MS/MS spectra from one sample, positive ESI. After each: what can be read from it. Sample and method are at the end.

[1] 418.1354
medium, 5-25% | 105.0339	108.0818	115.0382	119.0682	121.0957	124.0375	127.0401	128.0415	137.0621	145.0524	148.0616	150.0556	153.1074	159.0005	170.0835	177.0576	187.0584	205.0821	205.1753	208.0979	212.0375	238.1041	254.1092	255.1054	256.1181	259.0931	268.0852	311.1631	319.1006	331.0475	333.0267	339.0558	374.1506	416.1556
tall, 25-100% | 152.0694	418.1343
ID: Best ion formula, uncertain: C17H24NO11+. This scan alone may not settle the call. Observed at 0.9 min.

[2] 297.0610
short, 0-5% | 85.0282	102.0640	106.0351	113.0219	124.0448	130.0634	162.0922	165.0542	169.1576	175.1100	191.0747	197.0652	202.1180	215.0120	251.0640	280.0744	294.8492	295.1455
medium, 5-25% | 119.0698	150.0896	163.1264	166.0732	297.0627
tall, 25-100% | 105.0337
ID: C13H13O8+; most likely C13H12O8 as [M+H]+. No structure assigned. This scan alone may not settle the call. Observed at 1.0 min.
Fragment ions: 297.0627 = C13H13O8+ precursor | 105.0337 = C7H5O+ loss of C6H8O7

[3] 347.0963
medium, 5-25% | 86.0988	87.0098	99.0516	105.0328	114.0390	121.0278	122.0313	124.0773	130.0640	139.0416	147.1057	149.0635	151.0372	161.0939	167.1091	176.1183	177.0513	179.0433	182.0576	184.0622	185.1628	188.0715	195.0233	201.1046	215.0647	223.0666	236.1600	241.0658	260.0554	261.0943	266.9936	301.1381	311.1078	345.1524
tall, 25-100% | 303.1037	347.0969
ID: Best ion formula, uncertain: C12H20NaO10+. This scan alone may not settle the call. Observed at 0.9 min.

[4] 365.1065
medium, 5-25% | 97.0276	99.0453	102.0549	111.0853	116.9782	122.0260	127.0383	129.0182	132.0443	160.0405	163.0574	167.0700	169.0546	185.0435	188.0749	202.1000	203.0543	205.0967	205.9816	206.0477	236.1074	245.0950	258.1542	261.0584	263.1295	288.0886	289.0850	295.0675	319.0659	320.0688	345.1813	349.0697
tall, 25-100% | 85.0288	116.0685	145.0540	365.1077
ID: Best ion formula, uncertain: C12H22NaO11+. This scan alone may not settle the call. Observed at 0.9 min.

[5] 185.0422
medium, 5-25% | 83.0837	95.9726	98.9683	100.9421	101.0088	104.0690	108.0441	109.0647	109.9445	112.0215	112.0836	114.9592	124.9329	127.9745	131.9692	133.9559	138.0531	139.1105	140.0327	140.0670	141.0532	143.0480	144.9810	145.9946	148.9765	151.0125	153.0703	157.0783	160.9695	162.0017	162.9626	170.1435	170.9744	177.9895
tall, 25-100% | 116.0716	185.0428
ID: Mass differences fit CO2 to 141.0532. Observed at 0.9 min.

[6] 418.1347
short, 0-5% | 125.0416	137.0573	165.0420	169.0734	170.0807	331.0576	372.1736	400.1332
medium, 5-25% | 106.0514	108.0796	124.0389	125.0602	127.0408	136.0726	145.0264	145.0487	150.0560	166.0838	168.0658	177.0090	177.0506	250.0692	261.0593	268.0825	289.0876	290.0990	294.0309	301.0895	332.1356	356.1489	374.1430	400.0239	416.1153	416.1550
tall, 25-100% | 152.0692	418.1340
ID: Best ion formula, uncertain: C17H24NO11+. This scan alone may not settle the call. Observed at 0.9 min.

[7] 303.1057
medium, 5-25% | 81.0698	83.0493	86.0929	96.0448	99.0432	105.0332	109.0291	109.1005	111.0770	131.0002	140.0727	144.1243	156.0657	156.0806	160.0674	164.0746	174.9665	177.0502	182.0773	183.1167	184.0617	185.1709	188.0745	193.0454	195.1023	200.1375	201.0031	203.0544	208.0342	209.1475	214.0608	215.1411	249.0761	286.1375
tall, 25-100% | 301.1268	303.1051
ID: By mass alone: 156.0657 C7H10NO3+, 144.1243 C5H14N5+, 109.0291 C6H5O2+, 96.0448 C5H6NO+, 83.0493 C5H7O+, 81.0698 C6H9+. Observed at 0.9 min.

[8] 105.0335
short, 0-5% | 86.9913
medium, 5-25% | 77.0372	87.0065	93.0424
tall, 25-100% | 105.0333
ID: Composition C7H5O+; not identified further. This scan alone may not settle the call. Observed at 1.0 min.

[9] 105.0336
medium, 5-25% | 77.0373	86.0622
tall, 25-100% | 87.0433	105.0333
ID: Composition C7H5O+; not identified further. This scan alone may not settle the call. Observed at 0.9 min.

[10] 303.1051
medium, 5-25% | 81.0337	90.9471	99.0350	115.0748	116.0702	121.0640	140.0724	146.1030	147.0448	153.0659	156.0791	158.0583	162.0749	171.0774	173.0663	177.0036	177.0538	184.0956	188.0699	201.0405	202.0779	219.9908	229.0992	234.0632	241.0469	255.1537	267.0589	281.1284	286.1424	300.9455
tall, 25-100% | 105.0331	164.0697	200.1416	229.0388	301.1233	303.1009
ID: By mass alone: 153.0659 C7H9N2O2+, 116.0702 C5H10NO2+, 81.0337 C5H5O+. Observed at 0.9 min.

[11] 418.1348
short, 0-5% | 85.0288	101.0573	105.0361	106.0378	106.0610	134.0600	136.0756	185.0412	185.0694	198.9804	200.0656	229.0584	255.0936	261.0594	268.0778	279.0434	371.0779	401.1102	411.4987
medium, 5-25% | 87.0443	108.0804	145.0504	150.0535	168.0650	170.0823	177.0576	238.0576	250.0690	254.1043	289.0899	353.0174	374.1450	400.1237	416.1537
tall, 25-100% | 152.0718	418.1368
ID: Best ion formula, uncertain: C17H24NO11+. This scan alone may not settle the call. Observed at 0.9 min.

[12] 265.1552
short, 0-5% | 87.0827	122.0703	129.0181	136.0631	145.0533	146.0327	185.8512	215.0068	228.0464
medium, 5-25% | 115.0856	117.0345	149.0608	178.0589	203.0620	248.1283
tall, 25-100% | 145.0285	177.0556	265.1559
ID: [M+H]+ of C14H20N2O3; a weak lead is Feruloylputrescine, COc1cc(C=CC(=O)NCCCCN)ccc1O or something close to it. This scan alone may not settle the call. Observed at 1.0 min.
Ranked candidates for C14H20N2O3 [M+H]+: Feruloylputrescine, COc1cc(C=CC(=O)NCCCCN)ccc1O 0.39 | COc1ccc(C=CC(=O)NCCCCN)cc1O 0.07 | something else 0.54
Fragment ions: 265.1559 = C14H21N2O3+ precursor | 248.1283 = C14H18NO3+ loss of NH3 | 177.0556 = C10H9O3+ loss of C4H12N2 | 149.0608 = C9H9O2+ loss of C5H12N2O | 145.0285 = C9H5O2+ loss of C5H16N2O | 117.0345 = C8H5O+ loss of C6H16N2O2

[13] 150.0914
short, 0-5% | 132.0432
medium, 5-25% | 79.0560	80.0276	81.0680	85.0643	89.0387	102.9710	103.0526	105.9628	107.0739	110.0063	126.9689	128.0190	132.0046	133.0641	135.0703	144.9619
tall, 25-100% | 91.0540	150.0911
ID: C9H12NO+; most likely C9H11NO as [M+H]+. No structure assigned. Observed at 0.8 min.

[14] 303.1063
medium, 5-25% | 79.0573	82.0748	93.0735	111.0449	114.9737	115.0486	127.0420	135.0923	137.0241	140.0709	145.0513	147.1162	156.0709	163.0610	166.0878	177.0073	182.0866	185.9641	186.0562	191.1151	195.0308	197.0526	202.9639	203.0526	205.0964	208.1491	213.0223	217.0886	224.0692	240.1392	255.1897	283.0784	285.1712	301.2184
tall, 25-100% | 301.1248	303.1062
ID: By mass alone: 145.0513 C7H5N4+, 140.0709 C7H10NO2+, 135.0923 C8H11N2+. Observed at 0.9 min.

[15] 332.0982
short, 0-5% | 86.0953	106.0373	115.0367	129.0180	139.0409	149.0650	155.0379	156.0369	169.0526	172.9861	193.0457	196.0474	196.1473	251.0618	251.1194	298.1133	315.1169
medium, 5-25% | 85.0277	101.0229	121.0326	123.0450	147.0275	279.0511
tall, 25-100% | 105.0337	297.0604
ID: Mass differences fit H2O + NH3 to 297.0604. By mass alone: 101.0229 C4H5O3+. Observed at 0.9 min.

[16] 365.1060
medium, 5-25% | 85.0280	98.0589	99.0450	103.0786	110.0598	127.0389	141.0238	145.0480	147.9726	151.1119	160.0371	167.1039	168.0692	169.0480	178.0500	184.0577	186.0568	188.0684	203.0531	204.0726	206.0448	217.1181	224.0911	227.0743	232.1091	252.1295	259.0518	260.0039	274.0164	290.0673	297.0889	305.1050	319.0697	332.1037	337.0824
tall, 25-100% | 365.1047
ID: Best ion formula, uncertain: C12H22NaO11+. This scan alone may not settle the call. Observed at 0.9 min.

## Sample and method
Sample origin: Citrus sinensis
Mass spectrometer: maXis 4G
Preparation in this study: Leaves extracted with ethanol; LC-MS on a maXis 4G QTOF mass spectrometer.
Method: maXis 4G LC-MS
Extract: ethanol
Material: leaf
Title: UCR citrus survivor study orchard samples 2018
